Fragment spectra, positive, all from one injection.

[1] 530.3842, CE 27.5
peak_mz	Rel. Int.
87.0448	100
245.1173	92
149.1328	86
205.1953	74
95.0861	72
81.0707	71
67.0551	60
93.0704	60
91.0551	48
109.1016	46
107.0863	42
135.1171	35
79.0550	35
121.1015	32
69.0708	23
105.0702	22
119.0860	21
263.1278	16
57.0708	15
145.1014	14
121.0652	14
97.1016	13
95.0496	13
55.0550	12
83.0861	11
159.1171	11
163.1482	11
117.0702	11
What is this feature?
Small ions: 163.1482 C12H19+, 159.1171 C12H15+, 149.1328 C11H17+, 145.1014 C11H13+, 135.1171 C10H15+, 121.1015 C9H13+, 121.0652 C8H9O+, 119.0860 C9H11+, 117.0702 C9H9+, 109.1016 C8H13+, 105.0702 C8H9+, 97.1016 C7H13+, 95.0861 C7H11+, 95.0496 C6H7O+, 93.0704 C7H9+, 83.0861 C6H11+.

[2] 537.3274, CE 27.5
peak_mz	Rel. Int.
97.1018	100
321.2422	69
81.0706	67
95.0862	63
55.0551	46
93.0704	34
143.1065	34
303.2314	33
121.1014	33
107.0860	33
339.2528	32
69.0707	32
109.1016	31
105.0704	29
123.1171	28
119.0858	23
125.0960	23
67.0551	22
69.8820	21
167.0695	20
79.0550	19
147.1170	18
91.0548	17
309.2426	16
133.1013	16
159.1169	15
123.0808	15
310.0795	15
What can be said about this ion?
Small ions: 159.1169 C12H15+, 147.1170 C11H15+, 133.1013 C10H13+, 125.0960 C8H13O+, 123.1171 C9H15+, 123.0808 C8H11O+, 121.1014 C9H13+, 119.0858 C9H11+, 109.1016 C8H13+, 107.0860 C8H11+, 105.0704 C8H9+, 97.1018 C7H13+, 95.0862 C7H11+, 93.0704 C7H9+, 91.0548 C7H7+, 81.0706 C6H9+. Commonly read as 91.0548 (benzyl or tropylium), though other structures fit.

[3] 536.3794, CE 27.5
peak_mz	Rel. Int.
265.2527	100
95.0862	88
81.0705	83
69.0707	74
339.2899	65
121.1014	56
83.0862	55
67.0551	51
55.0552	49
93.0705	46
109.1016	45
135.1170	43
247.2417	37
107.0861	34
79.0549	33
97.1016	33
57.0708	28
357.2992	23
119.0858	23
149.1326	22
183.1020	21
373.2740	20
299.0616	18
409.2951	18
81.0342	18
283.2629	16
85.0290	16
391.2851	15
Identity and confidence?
Formula candidates: C27H54NO9+ 0.73. If C27H54NO9+: fragment formulas: 409.2951 C24H41O5+, 391.2851 C24H39O4+, 373.2740 C24H37O3+, 339.2899 C21H39O3+, 283.2629 C18H35O2+, 265.2527 C18H33O+, 247.2417 C18H31+, 183.1020 C10H15O3+, 149.1326 C11H17+, 135.1170 C10H15+, 121.1014 C9H13+, 119.0858 C9H11+, 109.1016 C8H13+, 107.0861 C8H11+, 97.1016 C7H13+, 95.0862 C7H11+, 93.0705 C7H9+, 85.0290 C4H5O2+, 83.0862 C6H11+, 81.0705 C6H9+, 81.0342 C5H5O+, 79.0549 C6H7+, 69.0707 C5H9+, 67.0551 C5H7+, 57.0708 C4H9+, 55.0552 C4H7+.

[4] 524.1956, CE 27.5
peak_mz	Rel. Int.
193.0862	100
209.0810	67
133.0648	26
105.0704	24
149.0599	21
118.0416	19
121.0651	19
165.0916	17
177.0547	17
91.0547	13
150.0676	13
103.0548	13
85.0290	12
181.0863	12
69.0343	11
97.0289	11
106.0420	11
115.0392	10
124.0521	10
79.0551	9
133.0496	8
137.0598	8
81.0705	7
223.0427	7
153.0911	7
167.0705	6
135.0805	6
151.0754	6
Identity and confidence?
Ion formula probably C25H34NO9S+. (p = 0.63).
Fragment ions: 223.0427 C11H11O3S+ | 209.0810 C11H13O4+ | 193.0862 C11H13O3+ | 181.0863 C10H13O3+ | 177.0547 C10H9O3+ | 167.0705 C9H11O3+ | 165.0916 C10H13O2+ | 153.0911 C9H13O2+ | 151.0754 C9H11O2+ | 150.0676 C9H10O2+• | 149.0599 C9H9O2+ | 137.0598 C8H9O2+ | 135.0805 C9H11O+ | 133.0648 C9H9O+ | 133.0496 C5H9O4+ | 121.0651 C8H9O+ | 118.0416 C8H6O+• | 115.0392 C5H7O3+ | 106.0420 C7H6O+• | 105.0704 C8H9+ | 103.0548 C8H7+ | 97.0289 C5H5O2+ | 91.0547 C7H7+ | 85.0290 C4H5O2+ | 81.0705 C6H9+ | 79.0551 C6H7+ | 69.0343 C4H5O+

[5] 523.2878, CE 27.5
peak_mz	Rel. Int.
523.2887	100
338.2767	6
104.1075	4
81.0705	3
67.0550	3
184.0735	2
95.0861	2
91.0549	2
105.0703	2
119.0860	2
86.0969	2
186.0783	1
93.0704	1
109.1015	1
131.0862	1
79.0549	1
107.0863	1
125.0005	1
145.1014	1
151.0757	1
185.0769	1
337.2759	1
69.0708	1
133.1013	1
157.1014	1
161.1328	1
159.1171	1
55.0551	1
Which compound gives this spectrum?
Small ions: 161.1328 C12H17+, 159.1171 C12H15+, 157.1014 C12H13+, 151.0757 C9H11O2+, 145.1014 C11H13+, 133.1013 C10H13+, 131.0862 C10H11+, 119.0860 C9H11+, 109.1015 C8H13+, 105.0703 C8H9+, 104.1075 C5H14NO+, 95.0861 C7H11+, 93.0704 C7H9+, 91.0549 C7H7+, 86.0969 C5H12N+, 81.0705 C6H9+. Commonly read as 104.1075 (choline), 91.0549 (benzyl or tropylium), though other structures fit.

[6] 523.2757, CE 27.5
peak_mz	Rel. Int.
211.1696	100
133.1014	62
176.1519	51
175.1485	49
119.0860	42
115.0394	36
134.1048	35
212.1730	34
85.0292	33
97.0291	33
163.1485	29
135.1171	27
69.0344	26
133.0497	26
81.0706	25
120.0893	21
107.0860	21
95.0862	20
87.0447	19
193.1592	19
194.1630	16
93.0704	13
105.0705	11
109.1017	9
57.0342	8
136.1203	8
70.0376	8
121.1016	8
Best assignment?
Likely formula C24H42O12 ([M+H]+, ion C24H43O12+). (p = 0.88).
Fragment ions: 211.1696 C13H23O2+ | 193.1592 C13H21O+ | 175.1485 C13H19+ | 163.1485 C12H19+ | 135.1171 C10H15+ | 133.1014 C10H13+ | 133.0497 C5H9O4+ | 121.1016 C9H13+ | 119.0860 C9H11+ | 115.0394 C5H7O3+ | 109.1017 C8H13+ | 107.0860 C8H11+ | 105.0705 C8H9+ | 97.0291 C5H5O2+ | 95.0862 C7H11+ | 93.0704 C7H9+ | 87.0447 C4H7O2+ | 85.0292 C4H5O2+ | 81.0706 C6H9+ | 69.0344 C4H5O+ | 57.0342 C3H5O+

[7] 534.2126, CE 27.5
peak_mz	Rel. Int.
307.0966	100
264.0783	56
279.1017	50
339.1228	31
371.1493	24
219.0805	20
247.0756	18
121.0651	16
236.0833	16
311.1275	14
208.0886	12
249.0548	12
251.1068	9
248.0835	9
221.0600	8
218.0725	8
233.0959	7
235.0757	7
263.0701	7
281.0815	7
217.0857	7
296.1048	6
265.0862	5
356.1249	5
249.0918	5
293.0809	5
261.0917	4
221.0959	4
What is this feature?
Formula candidates: C22H36N3O10S+ 0.09. Small ions: 121.0651 C8H9O+.

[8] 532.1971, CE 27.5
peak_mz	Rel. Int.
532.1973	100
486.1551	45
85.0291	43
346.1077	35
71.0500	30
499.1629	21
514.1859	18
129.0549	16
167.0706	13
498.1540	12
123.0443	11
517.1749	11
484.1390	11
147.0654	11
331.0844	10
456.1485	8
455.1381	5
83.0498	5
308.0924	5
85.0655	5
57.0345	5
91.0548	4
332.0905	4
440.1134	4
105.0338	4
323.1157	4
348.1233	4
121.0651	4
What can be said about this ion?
Precursor loses C2H6O to 486.1551. Small ions: 167.0706 C9H11O3+, 147.0654 C6H11O4+, 129.0549 C6H9O3+, 123.0443 C7H7O2+, 121.0651 C8H9O+, 91.0548 C7H7+, 83.0498 C5H7O+.

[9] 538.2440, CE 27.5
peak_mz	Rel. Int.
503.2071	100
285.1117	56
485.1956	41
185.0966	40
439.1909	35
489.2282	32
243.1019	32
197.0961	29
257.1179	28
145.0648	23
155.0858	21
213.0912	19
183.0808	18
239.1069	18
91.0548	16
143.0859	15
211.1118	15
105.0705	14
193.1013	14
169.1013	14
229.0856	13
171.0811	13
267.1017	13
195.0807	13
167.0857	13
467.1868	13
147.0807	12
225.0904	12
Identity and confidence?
Ion formula probably C30H36NO8+. (p = 0.59).
Fragment ions: 503.2071 C30H31O7+ loss of H2O + NH3 | 485.1956 C30H29O6+ loss of 2 H2O + NH3 | 467.1868 C30H27O5+ loss of H9NO3 | 439.1909 C29H27O4+ loss of CH9NO4 | 267.1017 C17H15O3+ | 257.1179 C16H17O3+ | 243.1019 C15H15O3+ | 239.1069 C16H15O2+ | 229.0856 C14H13O3+ | 213.0912 C14H13O2+ | 211.1118 C15H15O+ | 197.0961 C14H13O+ | 195.0807 C14H11O+ | 193.1013 C15H13+ | 185.0966 C13H13O+ | 183.0808 C13H11O+ | 171.0811 C12H11O+ | 169.1013 C13H13+ | 167.0857 C13H11+ | 155.0858 C12H11+ | 147.0807 C10H11O+ | 145.0648 C10H9O+ | 143.0859 C11H11+ | 105.0705 C8H9+ | 91.0548 C7H7+

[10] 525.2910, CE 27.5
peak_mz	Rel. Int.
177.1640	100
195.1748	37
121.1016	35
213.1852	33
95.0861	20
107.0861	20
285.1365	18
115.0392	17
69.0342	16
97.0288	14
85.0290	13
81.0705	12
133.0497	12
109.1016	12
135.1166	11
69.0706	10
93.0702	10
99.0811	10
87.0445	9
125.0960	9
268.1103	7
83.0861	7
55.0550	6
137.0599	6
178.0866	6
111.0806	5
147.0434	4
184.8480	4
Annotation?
Likely formula C24H44O12 ([M+H]+, ion C24H45O12+). Likely class: Prenol lipids. (p = 0.87).
Fragment ions: 213.1852 C13H25O2+ | 195.1748 C13H23O+ | 177.1640 C13H21+ | 147.0434 C9H7O2+ | 137.0599 C8H9O2+ | 135.1166 C10H15+ | 133.0497 C5H9O4+ | 125.0960 C8H13O+ | 121.1016 C9H13+ | 115.0392 C5H7O3+ | 111.0806 C7H11O+ | 109.1016 C8H13+ | 107.0861 C8H11+ | 99.0811 C6H11O+ | 97.0288 C5H5O2+ | 95.0861 C7H11+ | 93.0702 C7H9+ | 87.0445 C4H7O2+ | 85.0290 C4H5O2+ | 83.0861 C6H11+ | 81.0705 C6H9+ | 69.0706 C5H9+ | 69.0342 C4H5O+ | 55.0550 C4H7+

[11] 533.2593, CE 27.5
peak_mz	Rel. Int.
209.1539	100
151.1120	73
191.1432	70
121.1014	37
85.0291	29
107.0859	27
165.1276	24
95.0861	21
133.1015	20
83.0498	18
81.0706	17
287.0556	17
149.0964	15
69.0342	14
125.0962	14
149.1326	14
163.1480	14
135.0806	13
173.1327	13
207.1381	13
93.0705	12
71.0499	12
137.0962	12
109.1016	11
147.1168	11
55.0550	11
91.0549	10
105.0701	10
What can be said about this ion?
Ion formula probably C25H41O12+. The call may need more than this one scan. (p = 0.71).
Fragment ions: 287.0556 C15H11O6+ | 209.1539 C13H21O2+ | 207.1381 C13H19O2+ | 191.1432 C13H19O+ | 173.1327 C13H17+ | 165.1276 C11H17O+ | 163.1480 C12H19+ | 151.1120 C10H15O+ | 149.1326 C11H17+ | 149.0964 C10H13O+ | 147.1168 C11H15+ | 137.0962 C9H13O+ | 135.0806 C9H11O+ | 133.1015 C10H13+ | 125.0962 C8H13O+ | 121.1014 C9H13+ | 109.1016 C8H13+ | 107.0859 C8H11+ | 105.0701 C8H9+ | 95.0861 C7H11+ | 93.0705 C7H9+ | 91.0549 C7H7+ | 85.0291 C4H5O2+ | 83.0498 C5H7O+ | 81.0706 C6H9+ | 71.0499 C4H7O+ | 69.0342 C4H5O+ | 55.0550 C4H7+

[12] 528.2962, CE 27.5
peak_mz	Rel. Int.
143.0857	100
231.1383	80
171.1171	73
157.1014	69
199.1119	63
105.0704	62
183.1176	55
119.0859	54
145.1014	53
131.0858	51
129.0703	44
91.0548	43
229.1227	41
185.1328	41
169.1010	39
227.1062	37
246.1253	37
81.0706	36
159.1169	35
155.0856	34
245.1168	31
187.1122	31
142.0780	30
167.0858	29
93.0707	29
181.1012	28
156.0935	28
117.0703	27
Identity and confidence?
Ion formula probably C30H42NO7+. (p = 0.88).
Fragment ions: 246.1253 C15H18O3+• | 245.1168 C15H17O3+ | 231.1383 C15H19O2+ | 229.1227 C15H17O2+ | 199.1119 C14H15O+ | 187.1122 C13H15O+ | 185.1328 C14H17+ | 183.1176 C14H15+ | 181.1012 C14H13+ | 171.1171 C13H15+ | 169.1010 C13H13+ | 167.0858 C13H11+ | 159.1169 C12H15+ | 157.1014 C12H13+ | 156.0935 C12H12+• | 155.0856 C12H11+ | 145.1014 C11H13+ | 143.0857 C11H11+ | 142.0780 C11H10+• | 131.0858 C10H11+ | 129.0703 C10H9+ | 119.0859 C9H11+ | 117.0703 C9H9+ | 105.0704 C8H9+ | 93.0707 C7H9+ | 91.0548 C7H7+ | 81.0706 C6H9+

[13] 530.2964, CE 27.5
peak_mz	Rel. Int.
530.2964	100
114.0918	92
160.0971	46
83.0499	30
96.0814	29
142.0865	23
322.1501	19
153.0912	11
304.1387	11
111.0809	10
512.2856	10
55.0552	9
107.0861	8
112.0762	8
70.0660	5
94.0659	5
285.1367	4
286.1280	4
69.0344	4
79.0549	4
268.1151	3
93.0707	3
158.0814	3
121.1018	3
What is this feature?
Precursor loses H2O to 512.2856. Small ions: 160.0971 C7H14NO3+, 142.0865 C7H12NO2+, 114.0918 C6H12NO+, 112.0762 C6H10NO+, 111.0809 C7H11O+, 107.0861 C8H11+, 96.0814 C6H10N+.

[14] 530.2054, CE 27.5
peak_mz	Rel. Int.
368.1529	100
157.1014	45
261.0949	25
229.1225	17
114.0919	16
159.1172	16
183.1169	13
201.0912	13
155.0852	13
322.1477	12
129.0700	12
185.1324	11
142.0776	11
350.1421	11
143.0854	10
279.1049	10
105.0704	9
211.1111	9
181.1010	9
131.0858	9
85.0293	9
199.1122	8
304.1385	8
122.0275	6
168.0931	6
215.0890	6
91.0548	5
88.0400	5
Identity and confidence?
Precursor loses C6H10O5 to 368.1529, C6H12O6 to 350.1421. Small ions: 159.1172 C12H15+, 157.1014 C12H13+, 143.0854 C11H11+, 131.0858 C10H11+, 129.0700 C10H9+, 114.0919 C6H12NO+, 105.0704 C8H9+, 91.0548 C7H7+.

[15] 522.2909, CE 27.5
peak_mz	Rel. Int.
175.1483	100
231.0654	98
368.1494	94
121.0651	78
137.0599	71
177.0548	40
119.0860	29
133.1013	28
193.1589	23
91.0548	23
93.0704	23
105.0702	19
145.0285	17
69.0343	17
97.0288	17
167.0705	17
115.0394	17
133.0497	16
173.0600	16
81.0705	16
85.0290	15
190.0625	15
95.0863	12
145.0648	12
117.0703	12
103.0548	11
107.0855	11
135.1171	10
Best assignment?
Ion formula probably C24H44NO11+. (p = 0.59).
Fragment ions: 231.0654 C13H11O4+ | 193.1589 C13H21O+ | 190.0625 C11H10O3+• | 177.0548 C10H9O3+ | 175.1483 C13H19+ | 173.0600 C11H9O2+ | 167.0705 C9H11O3+ | 145.0648 C10H9O+ | 145.0285 C9H5O2+ | 137.0599 C8H9O2+ | 135.1171 C10H15+ | 133.1013 C10H13+ | 133.0497 C5H9O4+ | 121.0651 C8H9O+ | 119.0860 C9H11+ | 117.0703 C9H9+ | 115.0394 C5H7O3+ | 107.0855 C8H11+ | 105.0702 C8H9+ | 103.0548 C8H7+ | 97.0288 C5H5O2+ | 95.0863 C7H11+ | 93.0704 C7H9+ | 91.0548 C7H7+ | 85.0290 C4H5O2+ | 81.0705 C6H9+ | 69.0343 C4H5O+

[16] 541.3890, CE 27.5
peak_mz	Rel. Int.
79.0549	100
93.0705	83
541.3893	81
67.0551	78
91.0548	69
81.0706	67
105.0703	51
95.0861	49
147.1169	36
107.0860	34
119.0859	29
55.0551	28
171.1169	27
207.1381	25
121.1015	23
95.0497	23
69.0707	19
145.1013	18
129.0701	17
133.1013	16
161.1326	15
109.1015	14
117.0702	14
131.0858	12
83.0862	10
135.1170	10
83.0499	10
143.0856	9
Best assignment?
Ion formula probably C34H53O5+.
Fragment ions: 541.3893 C34H53O5+ precursor | 207.1381 C13H19O2+ | 171.1169 C13H15+ | 161.1326 C12H17+ | 147.1169 C11H15+ | 145.1013 C11H13+ | 143.0856 C11H11+ | 135.1170 C10H15+ | 133.1013 C10H13+ | 131.0858 C10H11+ | 129.0701 C10H9+ | 121.1015 C9H13+ | 119.0859 C9H11+ | 117.0702 C9H9+ | 109.1015 C8H13+ | 107.0860 C8H11+ | 105.0703 C8H9+ | 95.0861 C7H11+ | 95.0497 C6H7O+ | 93.0705 C7H9+ | 91.0548 C7H7+ | 83.0862 C6H11+ | 83.0499 C5H7O+ | 81.0706 C6H9+ | 79.0549 C6H7+ | 69.0707 C5H9+ | 67.0551 C5H7+ | 55.0551 C4H7+

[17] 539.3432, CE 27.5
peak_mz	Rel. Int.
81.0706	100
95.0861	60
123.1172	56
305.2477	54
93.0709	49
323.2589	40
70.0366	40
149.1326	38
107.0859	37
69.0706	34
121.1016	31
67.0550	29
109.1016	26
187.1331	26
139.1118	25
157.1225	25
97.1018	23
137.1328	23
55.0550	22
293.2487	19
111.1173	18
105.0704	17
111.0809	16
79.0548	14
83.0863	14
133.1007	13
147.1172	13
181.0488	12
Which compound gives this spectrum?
Small ions: 157.1225 C9H17O2+, 149.1326 C11H17+, 147.1172 C11H15+, 139.1118 C9H15O+, 137.1328 C10H17+, 123.1172 C9H15+, 121.1016 C9H13+, 111.1173 C8H15+, 111.0809 C7H11O+, 109.1016 C8H13+, 107.0859 C8H11+, 105.0704 C8H9+, 97.1018 C7H13+, 95.0861 C7H11+, 79.0548 C6H7+.

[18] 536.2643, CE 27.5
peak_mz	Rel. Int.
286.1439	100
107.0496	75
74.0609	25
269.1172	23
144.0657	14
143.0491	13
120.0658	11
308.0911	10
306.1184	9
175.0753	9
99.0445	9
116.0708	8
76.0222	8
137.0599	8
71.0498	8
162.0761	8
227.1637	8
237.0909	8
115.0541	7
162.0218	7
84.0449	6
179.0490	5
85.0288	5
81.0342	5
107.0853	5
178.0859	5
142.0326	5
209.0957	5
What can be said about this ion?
Small ions: 144.0657 C6H10NO3+, 143.0491 C10H7O+, 120.0658 C4H10NO3+, 116.0708 C5H10NO2+, 115.0541 C9H7+, 107.0496 C7H7O+, 99.0445 C5H7O2+, 85.0288 C4H5O2+, 84.0449 C4H6NO+, 71.0498 C4H7O+.

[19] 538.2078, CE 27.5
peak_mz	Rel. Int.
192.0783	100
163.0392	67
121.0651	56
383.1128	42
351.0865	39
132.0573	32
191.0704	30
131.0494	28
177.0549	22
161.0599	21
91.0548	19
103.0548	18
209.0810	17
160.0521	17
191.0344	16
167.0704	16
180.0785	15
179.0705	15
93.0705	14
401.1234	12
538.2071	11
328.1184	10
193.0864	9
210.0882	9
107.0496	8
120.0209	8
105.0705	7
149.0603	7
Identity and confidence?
Formula candidates: C29H32NO9+ 0.85. If right, neutral C29H31NO9, [M+H]+. If C29H32NO9+: fragments: 401.1234 C21H21O8+, 383.1128 C21H19O7+, 351.0865 C20H15O6+, 328.1184 C18H18NO5+, 209.0810 C11H13O4+, 193.0864 C11H13O3+, 191.0704 C11H11O3+, 191.0344 C10H7O4+, 179.0705 C10H11O3+, 177.0549 C10H9O3+, 167.0704 C9H11O3+, 163.0392 C9H7O3+, 161.0599 C10H9O2+, 149.0603 C9H9O2+, 131.0494 C9H7O+, 121.0651 C8H9O+, 107.0496 C7H7O+, 105.0705 C8H9+, 103.0548 C8H7+, 93.0705 C7H9+, 91.0548 C7H7+.

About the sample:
Organism listed for the study: Laurus nobilis
Instrument: Q Exactive
Dataset: Reference metabolome of Laurus nobilis, several tissues, redundant spectra removed
